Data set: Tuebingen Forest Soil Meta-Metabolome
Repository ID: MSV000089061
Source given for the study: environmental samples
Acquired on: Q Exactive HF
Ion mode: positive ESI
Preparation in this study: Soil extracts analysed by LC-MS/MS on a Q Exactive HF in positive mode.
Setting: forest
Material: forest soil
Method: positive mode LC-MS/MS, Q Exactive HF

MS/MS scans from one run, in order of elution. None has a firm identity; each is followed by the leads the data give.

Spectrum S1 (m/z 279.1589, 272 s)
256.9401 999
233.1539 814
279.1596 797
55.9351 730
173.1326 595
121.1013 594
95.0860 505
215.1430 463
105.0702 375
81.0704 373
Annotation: Ion C16H23O4+, likely [M+H]+ of C16H22O4; structure open. (p = 0.91).
Peak assignments: m/z 81.0704 C6H9+; m/z 95.0860 C7H11+; m/z 105.0702 C8H9+; m/z 173.1326 C13H17+; m/z 215.1430 C15H19O+ loss of CH2O2 + H2O; m/z 233.1539 C15H21O2+ loss of CH2O2; m/z 279.1596 C16H23O4+ (precursor)

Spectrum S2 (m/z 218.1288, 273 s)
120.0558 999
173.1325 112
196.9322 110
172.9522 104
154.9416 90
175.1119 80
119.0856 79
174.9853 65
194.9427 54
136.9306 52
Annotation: Ion C12H16N3O+, likely [M+H]+ of C12H15N3O; structure open. (p = 0.83).
Peak assignments: m/z 119.0856 C9H11+ loss of C3H5N3O; m/z 120.0558 C6H6N3+ loss of C6H10O

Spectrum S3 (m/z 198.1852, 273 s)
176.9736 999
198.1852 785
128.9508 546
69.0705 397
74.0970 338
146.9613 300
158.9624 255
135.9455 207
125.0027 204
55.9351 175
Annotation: Ion formula probably C12H24NO+. Some main peaks are unassigned, so the spectrum may be mixed.

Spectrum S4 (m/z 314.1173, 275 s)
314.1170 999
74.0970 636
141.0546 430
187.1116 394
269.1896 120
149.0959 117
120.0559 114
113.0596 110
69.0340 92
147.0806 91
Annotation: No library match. No confident formula. Low-mass fragments fit 149.0959 C10H13O+, 141.0546 C7H9O3+, 120.0559 C6H6N3+, 113.0596 C6H9O2+, 74.0970 C4H12N+, 69.0340 C4H5O+.

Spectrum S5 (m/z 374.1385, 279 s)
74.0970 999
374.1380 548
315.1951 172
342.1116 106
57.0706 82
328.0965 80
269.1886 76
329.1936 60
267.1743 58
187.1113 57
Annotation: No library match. No confident formula. Low-mass fragments fit 74.0970 C4H12N+.

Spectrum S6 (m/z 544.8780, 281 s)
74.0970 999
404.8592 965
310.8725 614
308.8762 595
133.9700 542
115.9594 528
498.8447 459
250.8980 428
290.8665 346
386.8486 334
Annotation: Reads as inorganic or metal-containing ion. (p = 0.65)

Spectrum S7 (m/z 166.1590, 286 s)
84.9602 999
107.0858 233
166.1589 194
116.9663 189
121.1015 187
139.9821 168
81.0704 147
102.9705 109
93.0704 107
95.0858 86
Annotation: Ion formula probably C11H20N+. Possibly formed in the source. Some main peaks are unassigned, so the spectrum may be mixed.

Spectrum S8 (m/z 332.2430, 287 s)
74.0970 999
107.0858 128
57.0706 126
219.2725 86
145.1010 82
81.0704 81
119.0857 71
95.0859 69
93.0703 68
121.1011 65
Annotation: Ion formula probably C17H34NO5+. (p = 0.59).
Peak assignments: m/z 57.0706 C4H9+; m/z 81.0704 C6H9+; m/z 93.0703 C7H9+; m/z 95.0859 C7H11+; m/z 107.0858 C8H11+; m/z 119.0857 C9H11+; m/z 145.1010 C11H13+

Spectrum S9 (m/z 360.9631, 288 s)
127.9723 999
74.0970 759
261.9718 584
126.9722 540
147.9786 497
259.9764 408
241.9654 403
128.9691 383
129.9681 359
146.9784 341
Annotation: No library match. No confident formula. Low-mass fragments fit 74.0970 C4H12N+.

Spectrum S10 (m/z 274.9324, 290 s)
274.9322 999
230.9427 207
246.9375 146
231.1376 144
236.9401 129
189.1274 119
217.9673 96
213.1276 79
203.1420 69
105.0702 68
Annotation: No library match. No confident formula. Precursor loses CO to 246.9375, CO2 to 230.9427.

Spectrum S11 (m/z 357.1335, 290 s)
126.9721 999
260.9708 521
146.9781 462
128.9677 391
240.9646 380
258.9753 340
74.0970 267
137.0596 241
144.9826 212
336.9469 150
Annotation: Ion formula probably C20H21O6+. This scan alone may not settle the call. Some main peaks are unassigned, so the spectrum may be mixed.

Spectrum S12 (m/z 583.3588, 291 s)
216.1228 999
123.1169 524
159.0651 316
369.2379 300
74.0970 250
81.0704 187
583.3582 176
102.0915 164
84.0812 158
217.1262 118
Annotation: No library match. No confident formula. Low-mass fragments fit 123.1169 C9H15+, 102.0915 C5H12NO+, 84.0812 C5H10N+, 81.0704 C6H9+, 74.0970 C4H12N+. Commonly read as 84.0812 (lysine or pipecolate immonium), though other structures fit.

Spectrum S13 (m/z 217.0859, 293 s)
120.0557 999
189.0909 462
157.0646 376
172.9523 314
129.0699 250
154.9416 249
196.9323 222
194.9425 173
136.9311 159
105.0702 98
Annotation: Ion formula probably C13H13O3+.

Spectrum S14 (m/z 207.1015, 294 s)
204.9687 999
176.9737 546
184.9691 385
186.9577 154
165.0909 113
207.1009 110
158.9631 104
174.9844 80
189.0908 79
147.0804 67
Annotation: Ion formula probably C12H15O3+. Some main peaks are unassigned, so the spectrum may be mixed.

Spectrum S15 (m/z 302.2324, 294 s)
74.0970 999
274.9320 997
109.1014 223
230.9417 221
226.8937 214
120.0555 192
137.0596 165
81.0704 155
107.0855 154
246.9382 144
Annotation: Ion formula probably C16H32NO4+. (p = 0.84).
Peak assignments: m/z 81.0704 C6H9+; m/z 107.0855 C8H11+; m/z 109.1014 C8H13+; m/z 137.0596 C8H9O2+

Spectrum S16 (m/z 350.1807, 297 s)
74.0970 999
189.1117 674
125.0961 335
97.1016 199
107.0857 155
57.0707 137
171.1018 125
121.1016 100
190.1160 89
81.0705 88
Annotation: Ion formula probably C15H28NO8+. (p = 0.57).
Peak assignments: m/z 57.0707 C4H9+; m/z 74.0970 C4H12N+; m/z 81.0705 C6H9+; m/z 97.1016 C7H13+; m/z 107.0857 C8H11+; m/z 125.0961 C8H13O+; m/z 171.1018 C9H15O3+; m/z 189.1117 C9H17O4+

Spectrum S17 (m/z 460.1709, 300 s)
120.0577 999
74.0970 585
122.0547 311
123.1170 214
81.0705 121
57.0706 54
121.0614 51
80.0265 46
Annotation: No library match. No confident formula. Low-mass fragments fit 123.1170 C9H15+, 81.0705 C6H9+, 74.0970 C4H12N+.

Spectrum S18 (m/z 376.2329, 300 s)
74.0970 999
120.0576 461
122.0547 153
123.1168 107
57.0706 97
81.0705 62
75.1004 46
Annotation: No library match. Tentative formulas, best first: C18H34NO7+ (score 0.68, explains 77%). If C18H34NO7+: fragment formulas: 123.1168 C9H15+, 81.0705 C6H9+, 57.0706 C4H9+.

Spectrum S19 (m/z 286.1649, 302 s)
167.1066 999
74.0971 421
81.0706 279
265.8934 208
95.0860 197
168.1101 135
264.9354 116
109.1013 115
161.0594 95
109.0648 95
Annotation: Ion formula probably C14H24NO5+. (p = 0.57).
Peak assignments: m/z 74.0971 C4H12N+; m/z 81.0706 C6H9+; m/z 95.0860 C7H11+; m/z 109.0648 C7H9O+; m/z 109.1013 C8H13+; m/z 167.1066 C10H15O2+

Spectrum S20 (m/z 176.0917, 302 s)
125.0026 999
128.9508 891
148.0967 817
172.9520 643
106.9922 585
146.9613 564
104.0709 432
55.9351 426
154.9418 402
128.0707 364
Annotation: Ion C7H14NO4+, likely [M+H]+ of C7H13NO4; structure open. Some main peaks are unassigned, so the spectrum may be mixed.

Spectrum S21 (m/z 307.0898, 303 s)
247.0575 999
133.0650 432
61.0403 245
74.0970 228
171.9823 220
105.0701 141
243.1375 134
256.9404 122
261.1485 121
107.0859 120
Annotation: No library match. Tentative formulas, best first: C18H15N2OS+ (score 0.21, explains 48%). Low-mass fragments fit 107.0859 C8H11+, 105.0701 C8H9+, 74.0970 C4H12N+.

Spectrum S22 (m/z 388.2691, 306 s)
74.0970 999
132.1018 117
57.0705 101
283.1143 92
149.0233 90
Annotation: Ion formula probably C20H38NO6+. (p = 0.82).
Peak assignments: m/z 57.0705 C4H9+; m/z 149.0233 C8H5O3+

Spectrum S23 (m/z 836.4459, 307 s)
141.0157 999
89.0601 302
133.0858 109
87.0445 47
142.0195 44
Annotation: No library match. No confident formula. Low-mass fragments fit 89.0601 C4H9O2+. Commonly read as 89.0601 (polyethylene glycol unit), though other structures fit.

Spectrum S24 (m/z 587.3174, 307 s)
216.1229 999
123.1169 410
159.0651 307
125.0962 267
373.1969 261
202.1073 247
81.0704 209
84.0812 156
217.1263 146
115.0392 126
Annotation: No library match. Tentative formulas, best first: C28H47N2O11+ (score 0.27, explains 92%). Low-mass fragments fit 125.0962 C8H13O+, 123.1169 C9H15+, 115.0392 C5H7O3+, 84.0812 C5H10N+, 81.0704 C6H9+. Commonly read as 84.0812 (lysine or pipecolate immonium), though other structures fit.

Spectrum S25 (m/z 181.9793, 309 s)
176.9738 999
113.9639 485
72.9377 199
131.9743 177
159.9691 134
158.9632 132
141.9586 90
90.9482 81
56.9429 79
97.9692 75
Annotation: Reads as inorganic or metal-containing ion. (p = 0.80)

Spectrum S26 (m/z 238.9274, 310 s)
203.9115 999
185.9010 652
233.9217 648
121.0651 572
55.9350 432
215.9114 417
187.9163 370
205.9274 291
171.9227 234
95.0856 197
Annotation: Likely iron adduct ion: FeC4H6NO5Cl+. (p = 0.74)

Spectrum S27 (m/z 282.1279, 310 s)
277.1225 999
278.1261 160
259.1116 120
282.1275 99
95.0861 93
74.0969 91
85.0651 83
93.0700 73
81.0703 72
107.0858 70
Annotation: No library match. No confident formula. Low-mass fragments fit 107.0858 C8H11+, 95.0861 C7H11+, 93.0700 C7H9+, 85.0651 C5H9O+, 81.0703 C6H9+, 74.0969 C4H12N+.

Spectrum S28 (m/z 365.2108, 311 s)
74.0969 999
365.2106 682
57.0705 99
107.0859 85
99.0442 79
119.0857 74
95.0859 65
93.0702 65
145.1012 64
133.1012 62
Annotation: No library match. No confident formula. Low-mass fragments fit 145.1012 C11H13+, 119.0857 C9H11+, 107.0859 C8H11+, 99.0442 C5H7O2+, 95.0859 C7H11+, 93.0702 C7H9+, 74.0969 C4H12N+.

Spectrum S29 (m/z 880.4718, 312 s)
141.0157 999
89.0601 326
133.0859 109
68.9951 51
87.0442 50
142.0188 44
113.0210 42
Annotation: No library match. No confident formula. Low-mass fragments fit 89.0601 C4H9O2+, 87.0442 C4H7O2+. Commonly read as 89.0601 (polyethylene glycol unit), though other structures fit.

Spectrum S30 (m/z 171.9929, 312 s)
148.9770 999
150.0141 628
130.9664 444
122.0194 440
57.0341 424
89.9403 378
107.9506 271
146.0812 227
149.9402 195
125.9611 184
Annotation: Likely iron adduct ion: FeC4H8N2O2+. (p = 0.87)

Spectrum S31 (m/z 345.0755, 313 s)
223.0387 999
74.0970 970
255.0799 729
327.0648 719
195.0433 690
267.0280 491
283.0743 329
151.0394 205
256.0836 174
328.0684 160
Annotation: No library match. No confident formula. Precursor loses H2O to 327.0648. Low-mass fragments fit 74.0970 C4H12N+.

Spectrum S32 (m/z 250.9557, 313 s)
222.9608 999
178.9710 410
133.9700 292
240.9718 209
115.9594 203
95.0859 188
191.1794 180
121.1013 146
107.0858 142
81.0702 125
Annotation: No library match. No confident formula. Precursor loses CO to 222.9608.

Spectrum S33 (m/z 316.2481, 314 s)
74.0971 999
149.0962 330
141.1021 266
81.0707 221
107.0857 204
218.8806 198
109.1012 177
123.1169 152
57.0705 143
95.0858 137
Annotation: Ion formula probably C17H34NO4+. (p = 0.56).
Peak assignments: m/z 57.0705 C4H9+; m/z 81.0707 C6H9+; m/z 95.0858 C7H11+; m/z 107.0857 C8H11+; m/z 109.1012 C8H13+; m/z 123.1169 C9H15+; m/z 149.0962 C10H13O+

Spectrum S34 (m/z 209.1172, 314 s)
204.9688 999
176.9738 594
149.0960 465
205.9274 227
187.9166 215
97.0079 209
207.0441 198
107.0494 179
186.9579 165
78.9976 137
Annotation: Ion formula probably C12H17O3+. Some main peaks are unassigned, so the spectrum may be mixed.
